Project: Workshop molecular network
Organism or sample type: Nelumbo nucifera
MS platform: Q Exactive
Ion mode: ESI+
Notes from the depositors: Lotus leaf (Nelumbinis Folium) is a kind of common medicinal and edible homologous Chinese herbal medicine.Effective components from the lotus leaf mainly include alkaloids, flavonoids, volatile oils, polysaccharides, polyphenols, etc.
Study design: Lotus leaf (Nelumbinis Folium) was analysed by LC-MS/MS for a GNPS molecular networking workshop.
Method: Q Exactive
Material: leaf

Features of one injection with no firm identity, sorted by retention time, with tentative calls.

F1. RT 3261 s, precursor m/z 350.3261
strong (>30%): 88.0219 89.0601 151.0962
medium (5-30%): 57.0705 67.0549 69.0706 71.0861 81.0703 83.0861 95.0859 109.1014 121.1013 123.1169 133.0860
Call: [M+NH4]+ of C19H40O4; a weak lead is 2-[2-(2-tridecoxyethoxy)ethoxy]ethanol, CCCCCCCCCCCCCOCCOCCOCCO or something close to it. Estimated probability 0.51.
Candidates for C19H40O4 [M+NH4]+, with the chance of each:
2-[2-(2-tridecoxyethoxy)ethoxy]ethanol, CCCCCCCCCCCCCOCCOCCOCCO 0.13
something else 0.87
Fragment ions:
57.0705: C4H9+
67.0549: C5H7+
69.0706: C5H9+
71.0861: C5H11+
81.0703: C6H9+
83.0861: C6H11+
95.0859: C7H11+
109.1014: C8H13+
121.1013: C9H13+
123.1169: C9H15+
151.0962: C6H15O4+ (C13H29N lost)

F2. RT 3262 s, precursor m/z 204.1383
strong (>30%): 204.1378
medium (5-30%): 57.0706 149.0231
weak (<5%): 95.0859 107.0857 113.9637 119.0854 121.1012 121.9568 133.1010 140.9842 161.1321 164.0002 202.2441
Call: Tentative composition C13H18NO+.

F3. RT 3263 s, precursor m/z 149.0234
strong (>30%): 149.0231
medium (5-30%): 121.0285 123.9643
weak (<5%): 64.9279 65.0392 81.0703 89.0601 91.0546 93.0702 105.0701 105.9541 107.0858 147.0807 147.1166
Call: Tentative composition C8H5O3+.

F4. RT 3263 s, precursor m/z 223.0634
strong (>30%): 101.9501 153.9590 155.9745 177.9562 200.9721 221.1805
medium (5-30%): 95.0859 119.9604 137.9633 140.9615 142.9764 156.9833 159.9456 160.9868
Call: Probably not a sample metabolite as such: iron adduct ion, FeC8H18NONa+. Estimated probability 0.94.

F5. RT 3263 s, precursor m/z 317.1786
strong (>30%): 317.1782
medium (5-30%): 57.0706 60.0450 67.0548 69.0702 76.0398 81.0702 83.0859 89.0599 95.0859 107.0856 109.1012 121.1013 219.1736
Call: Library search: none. Formula: undetermined. Small ions: 121.1013 C9H13+, 109.1012 C8H13+, 107.0856 C8H11+, 95.0859 C7H11+, 89.0599 C4H9O2+, 83.0859 C6H11+, 81.0702 C6H9+, 76.0398 C2H6NO2+, 69.0702 C5H9+, 67.0548 C5H7+.

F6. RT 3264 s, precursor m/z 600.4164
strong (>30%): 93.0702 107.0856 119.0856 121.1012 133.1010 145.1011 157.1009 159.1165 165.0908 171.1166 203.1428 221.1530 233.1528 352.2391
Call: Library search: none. Formula: undetermined. Small ions: 171.1166 C13H15+, 157.1009 C12H13+, 145.1011 C11H13+, 133.1010 C10H13+, 121.1012 C9H13+, 119.0856 C9H11+, 107.0856 C8H11+, 93.0702 C7H9+.

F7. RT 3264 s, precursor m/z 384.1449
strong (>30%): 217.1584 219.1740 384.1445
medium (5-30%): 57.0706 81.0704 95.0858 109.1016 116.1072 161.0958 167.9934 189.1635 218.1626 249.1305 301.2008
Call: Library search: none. Candidate ion formulas, none certain: C22H26NOS2+, score 0.26; C19H24ClN3NaO2+, score 0.12. Small ions: 161.0958 C11H13O+, 116.1072 C6H14NO+, 109.1016 C8H13+, 95.0858 C7H11+, 81.0704 C6H9+.

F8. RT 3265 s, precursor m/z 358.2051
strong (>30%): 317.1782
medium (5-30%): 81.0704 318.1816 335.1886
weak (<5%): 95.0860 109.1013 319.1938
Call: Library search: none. Candidate ion formulas, none certain: C18H32NO4S+, score 0.12. Small ions: 81.0704 C6H9+.
